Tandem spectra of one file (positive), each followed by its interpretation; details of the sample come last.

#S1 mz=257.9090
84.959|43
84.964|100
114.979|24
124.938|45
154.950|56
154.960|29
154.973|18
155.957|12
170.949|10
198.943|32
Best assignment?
Likely inorganic or metal-containing ion. Confidence 0.65. Retention 22 s.

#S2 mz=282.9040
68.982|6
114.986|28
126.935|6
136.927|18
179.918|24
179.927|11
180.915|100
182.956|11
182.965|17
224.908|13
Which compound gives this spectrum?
Likely inorganic or metal-containing ion. Confidence 0.65. Retention 22 s.

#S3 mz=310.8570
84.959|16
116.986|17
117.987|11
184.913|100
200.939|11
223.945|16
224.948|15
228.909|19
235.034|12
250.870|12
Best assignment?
Likely inorganic or metal-containing ion. Confidence 0.65. Retention 22 s.

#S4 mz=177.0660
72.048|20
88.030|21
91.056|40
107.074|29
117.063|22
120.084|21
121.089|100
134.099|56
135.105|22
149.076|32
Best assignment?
Tentative composition C9H9N2O2+. The call may need more than this one scan. Much of the strong signal is not assigned to this ion. Retention 141 s.

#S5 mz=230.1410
83.086|13 <C6H11+ (loss of C5H9NO4)>
84.086|13
85.071|14
102.053|17
107.088|18
112.076|100 <C6H10NO+ (loss of C5H10O3)>
120.050|13
130.083|11
185.067|12
213.108|11
What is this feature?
Tentative composition C11H20NO4+. Confidence 0.66. Retention 173 s.
Candidates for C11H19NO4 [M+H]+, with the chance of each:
Boc-isonipecotic acid, CC(C)(C)OC(=O)N1CCC(C(=O)O)CC1, p=18%
something else, p=82%

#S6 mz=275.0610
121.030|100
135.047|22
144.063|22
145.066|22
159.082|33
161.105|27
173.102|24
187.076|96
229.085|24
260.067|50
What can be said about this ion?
Probably not a sample metabolite as such: calcium adduct ion, CaC13H15O4+. Confidence 0.58. Retention 225 s.

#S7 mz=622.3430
89.063|28
103.040|100 <C4H7O3+>
133.085|87 <C6H13O3+>
175.103|26
177.109|24
191.093|23 <C8H15O5+>
235.115|26
479.223|28
605.335|23
622.337|42 <C29H52NO13+ (precursor)>
Which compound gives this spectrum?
Tentative composition C29H52NO13+. A better scan would help confirm this. Confidence 0.79. Retention 271 s.

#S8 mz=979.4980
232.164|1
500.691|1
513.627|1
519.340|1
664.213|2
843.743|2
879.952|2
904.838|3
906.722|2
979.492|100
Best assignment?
Tentative composition C48H76NaO19+. This ion alone may not settle the call. Retention 408 s.

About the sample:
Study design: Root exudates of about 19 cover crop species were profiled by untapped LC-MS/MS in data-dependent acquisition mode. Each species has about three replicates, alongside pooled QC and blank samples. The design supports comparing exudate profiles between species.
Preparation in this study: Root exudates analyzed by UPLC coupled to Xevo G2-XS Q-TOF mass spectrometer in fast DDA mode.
Run type: pooled QC
Study: CoverCrop RootExudates LCMS/MS DDA
Accession: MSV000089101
